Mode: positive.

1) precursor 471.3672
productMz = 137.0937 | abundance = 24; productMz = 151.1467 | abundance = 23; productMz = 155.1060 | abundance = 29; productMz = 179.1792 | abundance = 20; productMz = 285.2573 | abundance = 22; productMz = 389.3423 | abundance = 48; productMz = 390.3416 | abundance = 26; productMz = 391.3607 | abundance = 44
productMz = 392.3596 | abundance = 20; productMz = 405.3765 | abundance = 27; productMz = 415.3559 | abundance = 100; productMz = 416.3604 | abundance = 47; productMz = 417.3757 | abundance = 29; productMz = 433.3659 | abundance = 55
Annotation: Tentative composition C27H51O6+. This ion alone may not settle the call. Much of the strong signal is not assigned to this ion. Eluted at 308 s.

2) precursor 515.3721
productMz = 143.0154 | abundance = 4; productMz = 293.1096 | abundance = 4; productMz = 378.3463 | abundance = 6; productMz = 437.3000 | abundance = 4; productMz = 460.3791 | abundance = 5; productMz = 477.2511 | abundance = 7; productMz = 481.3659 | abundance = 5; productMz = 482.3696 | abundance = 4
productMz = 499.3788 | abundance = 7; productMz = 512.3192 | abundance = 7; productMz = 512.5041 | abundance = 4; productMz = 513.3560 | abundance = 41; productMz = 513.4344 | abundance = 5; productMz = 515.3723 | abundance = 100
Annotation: Tentative composition C30H52NaO5+. This ion alone may not settle the call. Eluted at 308 s.

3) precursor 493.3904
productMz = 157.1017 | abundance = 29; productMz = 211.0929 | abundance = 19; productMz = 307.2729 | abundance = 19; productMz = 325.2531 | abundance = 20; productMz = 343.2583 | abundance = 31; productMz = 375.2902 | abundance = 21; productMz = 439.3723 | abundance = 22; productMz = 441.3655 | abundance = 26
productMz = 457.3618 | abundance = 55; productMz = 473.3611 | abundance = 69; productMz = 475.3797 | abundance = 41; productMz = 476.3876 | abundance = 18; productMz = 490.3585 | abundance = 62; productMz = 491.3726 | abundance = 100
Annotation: Tentative composition C30H53O5+. This scan alone may not settle the call. Eluted at 309 s.

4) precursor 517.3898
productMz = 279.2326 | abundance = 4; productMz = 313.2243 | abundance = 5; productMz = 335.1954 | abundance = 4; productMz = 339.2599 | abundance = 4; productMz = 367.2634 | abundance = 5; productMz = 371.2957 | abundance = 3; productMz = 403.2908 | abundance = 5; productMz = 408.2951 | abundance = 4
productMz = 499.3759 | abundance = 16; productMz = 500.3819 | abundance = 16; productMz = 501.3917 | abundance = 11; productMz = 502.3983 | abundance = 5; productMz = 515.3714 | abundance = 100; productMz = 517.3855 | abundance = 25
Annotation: Tentative composition C32H53O5+. This scan alone may not settle the call. Eluted at 310 s.

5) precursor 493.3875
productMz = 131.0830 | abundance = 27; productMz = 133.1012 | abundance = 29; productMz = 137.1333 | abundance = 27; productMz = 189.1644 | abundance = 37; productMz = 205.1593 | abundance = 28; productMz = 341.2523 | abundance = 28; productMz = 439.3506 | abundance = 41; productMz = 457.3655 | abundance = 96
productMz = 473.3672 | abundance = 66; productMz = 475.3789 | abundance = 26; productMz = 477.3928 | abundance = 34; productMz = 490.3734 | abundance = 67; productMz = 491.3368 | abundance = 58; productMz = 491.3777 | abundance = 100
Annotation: Tentative composition C30H53O5+. This scan alone may not settle the call. Eluted at 310 s.

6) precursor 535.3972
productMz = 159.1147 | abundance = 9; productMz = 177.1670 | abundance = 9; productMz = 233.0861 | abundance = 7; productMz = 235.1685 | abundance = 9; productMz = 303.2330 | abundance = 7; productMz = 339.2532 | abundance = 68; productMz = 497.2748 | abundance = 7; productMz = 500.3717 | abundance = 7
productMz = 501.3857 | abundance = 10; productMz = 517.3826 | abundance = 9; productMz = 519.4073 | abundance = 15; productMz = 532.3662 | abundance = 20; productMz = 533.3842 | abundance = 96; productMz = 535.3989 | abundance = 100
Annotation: Tentative composition C32H55O6+. This scan alone may not settle the call. Eluted at 312 s.

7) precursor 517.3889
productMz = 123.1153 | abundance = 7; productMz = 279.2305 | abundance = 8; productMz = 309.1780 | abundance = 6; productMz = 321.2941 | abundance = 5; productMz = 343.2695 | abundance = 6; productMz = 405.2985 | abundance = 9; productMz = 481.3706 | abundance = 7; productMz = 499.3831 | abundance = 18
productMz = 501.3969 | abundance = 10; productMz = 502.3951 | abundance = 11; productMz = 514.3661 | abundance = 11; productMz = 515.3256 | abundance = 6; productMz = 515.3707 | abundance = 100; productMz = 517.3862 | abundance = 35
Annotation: Tentative composition C32H53O5+. This scan alone may not settle the call. Eluted at 312 s.

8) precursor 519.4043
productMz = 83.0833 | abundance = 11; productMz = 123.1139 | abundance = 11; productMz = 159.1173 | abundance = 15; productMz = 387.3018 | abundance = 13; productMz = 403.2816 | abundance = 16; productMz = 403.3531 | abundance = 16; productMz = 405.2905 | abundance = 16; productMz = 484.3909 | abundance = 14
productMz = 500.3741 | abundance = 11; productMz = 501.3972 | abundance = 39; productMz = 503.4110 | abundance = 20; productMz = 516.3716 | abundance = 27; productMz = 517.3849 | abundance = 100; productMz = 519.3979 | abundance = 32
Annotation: Tentative composition C32H55O5+. This scan alone may not settle the call. Eluted at 313 s.

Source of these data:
Source: Homo sapiens
Acquired on: maXis
Preparation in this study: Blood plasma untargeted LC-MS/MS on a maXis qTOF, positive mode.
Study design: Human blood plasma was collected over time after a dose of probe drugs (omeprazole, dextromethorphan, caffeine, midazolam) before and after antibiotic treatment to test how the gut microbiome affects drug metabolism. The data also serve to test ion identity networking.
This injection: material: blood plasma; treatment: probe drugs (omeprazole, dextromethorphan, caffeine, midazolam); method: LC-MS/MS positive mode maXis; clinical group: before antibiotics; time: 480 min after dosing
Dataset: INN - Drug Metabolism Blood
